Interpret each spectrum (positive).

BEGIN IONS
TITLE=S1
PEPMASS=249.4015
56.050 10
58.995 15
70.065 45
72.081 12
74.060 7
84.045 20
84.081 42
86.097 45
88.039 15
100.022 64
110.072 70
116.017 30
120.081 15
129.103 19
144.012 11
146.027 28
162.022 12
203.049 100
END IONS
Not annotated. RT 1.1 min.

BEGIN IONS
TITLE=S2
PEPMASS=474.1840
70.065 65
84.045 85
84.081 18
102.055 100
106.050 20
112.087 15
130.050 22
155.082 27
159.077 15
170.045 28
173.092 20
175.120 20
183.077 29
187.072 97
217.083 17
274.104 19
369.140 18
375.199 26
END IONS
Ion formula C18H28N5O10+; adduct and structure open. Class: Polypeptides. RT 1.2 min.
Peak formulas, by exact mass: 70.065: C4H8N+; 84.045: C4H6NO+; 84.081: C5H10N+; 102.055: C4H8NO2+; 106.050: C3H8NO3+; 112.087: C5H10N3+; 130.050: C5H8NO3+; 155.082: C7H11N2O2+; 159.077: C6H11N2O3+; 170.045: C7H8NO4+; 173.092: C7H13N2O3+; 175.120: C6H15N4O2+; 183.077: C8H11N2O3+; 187.072: C7H11N2O4+; 217.083: C8H13N2O5+; 274.104: C10H16N3O6+; 369.140: C15H21N4O7+
Possible structures for C18H29N5O11 [M+H-H2O]+ (probability): 30% CC(NC(=O)C(N)CCC(=O)O)C(=O)NCC(=O)NC(CCC(=O)O)C(=O)NC(CO)C(=O)O; 70% not listed

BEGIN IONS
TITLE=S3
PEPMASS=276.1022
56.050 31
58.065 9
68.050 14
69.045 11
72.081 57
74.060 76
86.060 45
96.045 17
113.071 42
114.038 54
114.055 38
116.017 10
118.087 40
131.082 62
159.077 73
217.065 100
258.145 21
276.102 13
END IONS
Likely formula C10H17N3O4S ([M+H]+, ion C10H18N3O4S+). RT 1.3 min.
Peak formulas, by exact mass: 56.050: C3H6N+; 58.065: C3H8N+; 68.050: C4H6N+; 69.045: C3H5N2+; 72.081: C4H10N+; 74.060: C3H8NO+; 86.060: C4H8NO+; 96.045: C5H6NO+; 113.071: C5H9N2O+; 114.038: C5H8NS+; 114.055: C5H8NO2+; 116.017: C4H6NOS+; 118.087: C5H12NO2+; 131.082: C5H11N2O2+; 159.077: C6H11N2O3+; 217.065: C8H13N2O3S+ loss of C2H5NO; 276.102: C10H18N3O4S+ precursor

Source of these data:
Source: Homo sapiens
Instrument: Q Exactive
Treatment: before Trikafta
Clinical group: cystic fibrosis
Data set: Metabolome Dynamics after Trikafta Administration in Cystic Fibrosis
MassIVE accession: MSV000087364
